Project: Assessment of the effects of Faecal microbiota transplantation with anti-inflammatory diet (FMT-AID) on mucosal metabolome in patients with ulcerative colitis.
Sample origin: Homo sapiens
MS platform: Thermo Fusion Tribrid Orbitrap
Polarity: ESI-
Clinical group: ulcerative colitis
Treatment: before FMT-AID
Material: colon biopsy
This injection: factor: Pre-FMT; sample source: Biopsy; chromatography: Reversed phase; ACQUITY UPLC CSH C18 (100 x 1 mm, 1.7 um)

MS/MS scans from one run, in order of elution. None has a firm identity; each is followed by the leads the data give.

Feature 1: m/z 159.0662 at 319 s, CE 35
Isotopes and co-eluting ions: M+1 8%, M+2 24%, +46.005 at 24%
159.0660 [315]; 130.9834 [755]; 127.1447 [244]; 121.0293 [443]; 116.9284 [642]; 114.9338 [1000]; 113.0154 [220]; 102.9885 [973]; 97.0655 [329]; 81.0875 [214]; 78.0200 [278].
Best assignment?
Ion formula probably C7H11O4-. This scan alone may not settle the call. Much of the strong signal is not assigned to this ion.

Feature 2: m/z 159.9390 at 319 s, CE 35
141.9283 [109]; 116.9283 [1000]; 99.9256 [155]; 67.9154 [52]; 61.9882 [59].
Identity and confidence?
Likely inorganic or metal-containing ion.

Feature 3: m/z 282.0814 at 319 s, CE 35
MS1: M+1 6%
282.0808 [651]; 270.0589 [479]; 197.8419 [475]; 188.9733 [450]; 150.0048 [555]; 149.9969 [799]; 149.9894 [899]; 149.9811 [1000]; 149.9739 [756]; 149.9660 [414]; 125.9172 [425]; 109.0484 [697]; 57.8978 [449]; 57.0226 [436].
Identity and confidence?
The ion is C12H13N2O6-. The selected precursor is its M+1 isotope peak.

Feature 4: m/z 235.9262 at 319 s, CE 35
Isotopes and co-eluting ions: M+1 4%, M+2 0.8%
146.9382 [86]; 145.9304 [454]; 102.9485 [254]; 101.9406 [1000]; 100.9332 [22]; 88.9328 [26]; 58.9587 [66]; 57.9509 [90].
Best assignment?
Likely inorganic or metal-containing ion.

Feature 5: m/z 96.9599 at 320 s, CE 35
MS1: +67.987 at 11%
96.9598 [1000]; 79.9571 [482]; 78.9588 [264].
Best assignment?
Likely inorganic or metal-containing ion.

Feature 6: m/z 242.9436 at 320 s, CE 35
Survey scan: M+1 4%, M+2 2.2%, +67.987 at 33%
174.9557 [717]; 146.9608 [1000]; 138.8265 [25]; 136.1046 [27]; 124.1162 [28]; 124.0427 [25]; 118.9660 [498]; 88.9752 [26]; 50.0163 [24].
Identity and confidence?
Likely inorganic or metal-containing ion. This scan alone may not settle the call.

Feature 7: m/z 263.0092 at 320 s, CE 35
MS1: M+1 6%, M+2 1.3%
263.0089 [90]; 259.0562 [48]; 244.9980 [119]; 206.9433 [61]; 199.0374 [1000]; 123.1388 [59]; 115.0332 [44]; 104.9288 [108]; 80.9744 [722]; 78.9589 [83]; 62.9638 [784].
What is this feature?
Ion formula probably C5H13O8P2-.
Annotated peaks: 78.9589 O3P- (loss of C5H13O5P) | 80.9744 H2O3P- (loss of C5H11O5P) | 244.9980 C5H11O7P2- (loss of H2O) | 263.0089 C5H13O8P2- precursor

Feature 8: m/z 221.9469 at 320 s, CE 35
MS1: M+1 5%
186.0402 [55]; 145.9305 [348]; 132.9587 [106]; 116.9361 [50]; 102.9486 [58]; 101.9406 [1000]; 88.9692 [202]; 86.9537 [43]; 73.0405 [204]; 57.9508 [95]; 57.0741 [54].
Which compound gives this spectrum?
Likely inorganic or metal-containing ion.
